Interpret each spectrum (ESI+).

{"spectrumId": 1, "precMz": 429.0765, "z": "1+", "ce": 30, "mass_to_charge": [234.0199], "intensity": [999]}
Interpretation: Ion formula probably C12H26KN2O8S2+. This ion alone may not settle the call. RT 385 s.

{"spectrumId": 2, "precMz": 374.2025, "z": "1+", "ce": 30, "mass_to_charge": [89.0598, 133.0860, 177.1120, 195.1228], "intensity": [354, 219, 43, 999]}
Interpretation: Assigned ions: 195.1228 C8H19O5+, 133.0860 C6H13O3+, 89.0598 C4H9O2+. [M+NH4]+ of C14H28O10; a weak lead is OCCOCCOCCOCCOC1OC(CO)C(O)C(O)C1O or something close to it. Likely class: Organooxygen compounds. RT 385 s.
Candidates for C14H28O10 [M+NH4]+, with the chance of each: OCCOCCOCCOCCOC1OC(CO)C(O)C(O)C1O: 0.69; none of these: 0.31

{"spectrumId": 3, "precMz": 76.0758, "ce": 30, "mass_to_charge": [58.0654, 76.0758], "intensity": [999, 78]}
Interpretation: Precursor loses H2O to 58.0654. Likely 1-Amino-2-propanol, CC(O)CN (C3H9NO, [M+H]+). Likely class: Organonitrogen compounds. RT 385 s.
Candidates for C3H9NO [M+H]+, with the chance of each: 1-Amino-2-propanol, CC(O)CN: 0.73; 3-Amino-1-propanol, NCCCO: 0.08; Alaninol, CC(N)CO: 0.06; none of these: 0.13

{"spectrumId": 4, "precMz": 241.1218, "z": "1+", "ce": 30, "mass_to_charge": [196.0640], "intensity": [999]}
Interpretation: Precursor loses C2H7N to 196.0640. Composition C8H21N2O4S+; not identified further. This scan alone may not settle the call. RT 385 s.

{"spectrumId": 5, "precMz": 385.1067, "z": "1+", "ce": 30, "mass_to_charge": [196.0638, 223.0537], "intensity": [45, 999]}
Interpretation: Precursor loses C6H10O5 to 223.0537. Assigned ions: 223.0537 C10H11N2O2S+, 196.0638 C6H14NO4S+. Ion C16H21N2O7S+, likely [M+H]+ of C16H20N2O7S; structure open. RT 386 s.

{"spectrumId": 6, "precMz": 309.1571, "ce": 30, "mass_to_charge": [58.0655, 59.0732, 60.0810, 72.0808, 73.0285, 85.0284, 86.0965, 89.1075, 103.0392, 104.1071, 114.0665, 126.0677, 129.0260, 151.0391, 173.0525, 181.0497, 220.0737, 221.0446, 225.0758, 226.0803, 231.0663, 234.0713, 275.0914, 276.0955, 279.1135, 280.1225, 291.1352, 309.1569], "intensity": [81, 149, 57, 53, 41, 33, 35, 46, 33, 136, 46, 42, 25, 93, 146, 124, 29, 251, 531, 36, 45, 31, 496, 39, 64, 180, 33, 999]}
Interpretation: Likely multiply charged ion. This ion alone may not settle the call. RT 387 s.

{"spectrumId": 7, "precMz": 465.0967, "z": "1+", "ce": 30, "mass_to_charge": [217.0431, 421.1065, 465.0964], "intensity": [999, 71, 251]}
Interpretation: Assigned ions: 421.1065 C19H21N2O7S+, 217.0431 C11H9N2OS+. [M+H]+ of C20H20N2O9S; a weak lead is Hydroxycamalexin-#1 O-Malonylhexoside, O=C(O)CC(=O)OCC1OC(Oc2ccc3[nH]cc(-c4nccs4)c3c2)C(O)C(O)C1O or something close to it. RT 388 s.
Candidates for C20H20N2O9S [M+H]+, with the chance of each: Hydroxycamalexin-#1 O-Malonylhexoside, O=C(O)CC(=O)OCC1OC(Oc2ccc3[nH]cc(-c4nccs4)c3c2)C(O)C(O)C1O: 0.66; O=C(O)CC(=O)OCC1OC(Oc2cccc3[nH]cc(-c4nccs4)c23)C(O)C(O)C1O (in silico): 0.03; none of these: 0.31

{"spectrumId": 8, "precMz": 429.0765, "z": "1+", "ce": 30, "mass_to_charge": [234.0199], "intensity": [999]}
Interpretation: Ion formula probably C12H26KN2O8S2+. This ion alone may not settle the call. RT 388 s.

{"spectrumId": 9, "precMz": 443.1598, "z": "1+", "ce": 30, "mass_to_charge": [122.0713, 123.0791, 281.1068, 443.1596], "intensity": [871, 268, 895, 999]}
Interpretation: Precursor loses C6H10O5 to 281.1068. Fragment formulas: 281.1068 C12H17N4O2S+, 122.0713 C6H8N3+. Ion formula probably C18H27N4O7S+. RT 388 s.
Candidates for C18H26N4O7S [M+H]+, with the chance of each: Cc1ncc(Cn2c(C)c(CCOC3OC(CO)C(O)C(O)C3O)sc2=O)c(N)n1 (in silico): 0.17; none of these: 0.83

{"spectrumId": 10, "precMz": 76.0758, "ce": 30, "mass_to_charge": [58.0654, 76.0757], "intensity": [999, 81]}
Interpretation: Precursor loses H2O to 58.0654. Likely 1-Amino-2-propanol, CC(O)CN (C3H9NO, [M+H]+). RT 389 s.
Candidates for C3H9NO [M+H]+, with the chance of each: 1-Amino-2-propanol, CC(O)CN: 0.73; 3-Amino-1-propanol, NCCCO: 0.08; Alaninol, CC(N)CO: 0.06; none of these: 0.13

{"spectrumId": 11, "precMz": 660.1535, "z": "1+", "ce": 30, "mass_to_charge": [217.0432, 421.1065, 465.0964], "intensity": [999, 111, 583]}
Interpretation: Candidate ion formulas, none certain: C23H35NO19P+ (score 0.09, explains 100%). RT 389 s.

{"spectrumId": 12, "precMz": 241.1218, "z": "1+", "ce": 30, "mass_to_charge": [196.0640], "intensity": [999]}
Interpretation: Precursor loses C2H7N to 196.0640. Composition C8H21N2O4S+; not identified further. This scan alone may not settle the call. RT 389 s.

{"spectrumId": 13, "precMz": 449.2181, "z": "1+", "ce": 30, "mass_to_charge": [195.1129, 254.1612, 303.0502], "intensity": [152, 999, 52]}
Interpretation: Unassigned. RT 389 s.

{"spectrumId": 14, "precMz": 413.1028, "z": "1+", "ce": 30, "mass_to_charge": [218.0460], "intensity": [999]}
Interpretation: [2M+Na]+ of C6H13NO4S; a weak lead is MES, O=S(=O)(O)CCN1CCOCC1 or something close to it. This ion alone may not settle the call. RT 390 s.

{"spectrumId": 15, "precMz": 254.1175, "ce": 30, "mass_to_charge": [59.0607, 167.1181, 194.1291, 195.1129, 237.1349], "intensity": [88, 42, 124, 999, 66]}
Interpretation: Ion formula probably C8H20N3O4S+. This scan alone may not settle the call. The spectrum may be mixed. RT 391 s.

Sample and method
Species: Arabidopsis thaliana
Instrument: Thermo Q Exactive HF hybrid Orbitrap
Method: HILIC amide, positive mode
Material: plant tissue
Data set: Arabidopsis Nit1 knockout metabolomics
Repository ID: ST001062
